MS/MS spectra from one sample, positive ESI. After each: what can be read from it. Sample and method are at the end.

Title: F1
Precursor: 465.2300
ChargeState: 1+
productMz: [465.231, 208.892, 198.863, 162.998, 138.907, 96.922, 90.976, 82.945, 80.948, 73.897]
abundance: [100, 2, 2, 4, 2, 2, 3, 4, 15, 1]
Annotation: Tentative composition C19H38NaO11+. Another ion of the same compound would help confirm this. Retention time: 440 s.

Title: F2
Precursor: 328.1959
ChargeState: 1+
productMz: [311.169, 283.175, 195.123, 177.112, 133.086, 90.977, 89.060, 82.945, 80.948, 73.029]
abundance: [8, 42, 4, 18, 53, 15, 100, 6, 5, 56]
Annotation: Likely O=COCCOCCOCCOCCOCCOCCO (C13H26O8, [M+NH4]+). Likely class: Carboxylic acids and derivatives. Retention time: 434 s.
Fragment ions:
311.169 C13H27O8+ (loss of NH3)
283.175 C12H27O7+ (loss of CH3NO)
195.123 C8H19O5+
177.112 C8H17O4+ (piece *CCOCCOCCOCCO)
89.060 C4H9O2+ (piece *CCOCCO)
73.029 C3H5O2+
Chance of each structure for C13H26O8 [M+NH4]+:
75% O=COCCOCCOCCOCCOCCOCCO
25% other

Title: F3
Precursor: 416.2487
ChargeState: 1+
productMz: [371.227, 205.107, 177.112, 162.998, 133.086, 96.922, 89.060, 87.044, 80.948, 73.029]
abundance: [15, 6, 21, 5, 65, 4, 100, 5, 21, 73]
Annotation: Ion C17H38NO10+, likely [M+NH4]+ of C17H34O10; structure open. Likely class: Carboxylic acids and derivatives. Retention time: 435 s.
Fragment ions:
371.227 C16H35O9+ (loss of CH3NO)
205.107 C9H17O5+
177.112 C8H17O4+
89.060 C4H9O2+
87.044 C4H7O2+
73.029 C3H5O2+
Chance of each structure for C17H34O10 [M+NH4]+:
21% O=COCCOCCOCCOCCOCCOCCOCCOCCO (in silico)
79% other

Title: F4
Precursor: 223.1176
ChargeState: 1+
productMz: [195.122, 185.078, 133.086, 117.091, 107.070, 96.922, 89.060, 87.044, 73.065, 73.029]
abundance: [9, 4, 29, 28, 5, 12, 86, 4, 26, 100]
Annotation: Tentatively 2-[2-[2-(2-hydroxyethoxy)ethoxy]ethoxy]ethyl formate, O=COCCOCCOCCOCCO (C9H18O6, [M+H]+). Likely class: Carboxylic acids and derivatives. Retention time: 440 s.
Fragment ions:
195.122 C8H19O5+ (loss of CO)
117.091 C6H13O2+
107.070 C4H11O3+
89.060 C4H9O2+
87.044 C4H7O2+
73.065 C4H9O+
73.029 C3H5O2+
Chance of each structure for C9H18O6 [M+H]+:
52% 2-[2-[2-(2-hydroxyethoxy)ethoxy]ethoxy]ethyl formate, O=COCCOCCOCCOCCO
48% other

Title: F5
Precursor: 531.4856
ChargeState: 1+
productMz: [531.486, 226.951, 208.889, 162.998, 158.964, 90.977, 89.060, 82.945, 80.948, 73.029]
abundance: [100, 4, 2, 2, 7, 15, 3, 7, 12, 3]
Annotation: The ion is C32H64N2NaO2+. Another ion of the same compound would help confirm this. Retention time: 439 s.

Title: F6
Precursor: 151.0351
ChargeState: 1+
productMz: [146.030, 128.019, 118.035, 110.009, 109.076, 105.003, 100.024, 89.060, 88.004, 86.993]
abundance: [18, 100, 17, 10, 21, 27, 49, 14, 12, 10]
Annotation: Probably not a sample metabolite as such: magnesium adduct ion, MgC5H7N2O2+. Retention time: 437 s.

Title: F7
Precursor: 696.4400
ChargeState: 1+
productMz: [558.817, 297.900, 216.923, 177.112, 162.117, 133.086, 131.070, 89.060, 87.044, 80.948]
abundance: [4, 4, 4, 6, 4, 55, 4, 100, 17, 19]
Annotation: Likely HO-PEG15-OH, OCCOCCOCCOCCOCCOCCOCCOCCOCCOCCOCCOCCOCCOCCOCCO (C30H62O16, [M+NH4]+). Likely class: Organooxygen compounds. Retention time: 437 s.
Fragment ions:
177.112 C8H17O4+ (piece *CCOCCOCCOCCO)
89.060 C4H9O2+ (piece *CCOCCO)
87.044 C4H7O2+
Chance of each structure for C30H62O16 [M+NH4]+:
87% HO-PEG15-OH, OCCOCCOCCOCCOCCOCCOCCOCCOCCOCCOCCOCCOCCOCCOCCO
13% other

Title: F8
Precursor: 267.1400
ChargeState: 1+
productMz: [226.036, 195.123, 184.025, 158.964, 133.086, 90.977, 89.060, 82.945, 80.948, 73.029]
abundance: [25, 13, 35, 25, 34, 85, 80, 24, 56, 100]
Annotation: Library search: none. No formula scored well. Small ions: 89.060 C4H9O2+, 73.029 C3H5O2+. Possible markers: 89.060 (polyethylene glycol unit). Retention time: 440 s.

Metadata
Source given for the study: environmental samples
Mass spectrometer: Q Exactive
Study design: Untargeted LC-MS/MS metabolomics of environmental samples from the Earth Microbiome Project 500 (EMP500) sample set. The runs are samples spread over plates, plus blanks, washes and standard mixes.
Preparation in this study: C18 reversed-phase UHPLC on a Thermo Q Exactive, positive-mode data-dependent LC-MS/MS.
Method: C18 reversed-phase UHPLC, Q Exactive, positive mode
Data set: EMP 500 Metabolomics
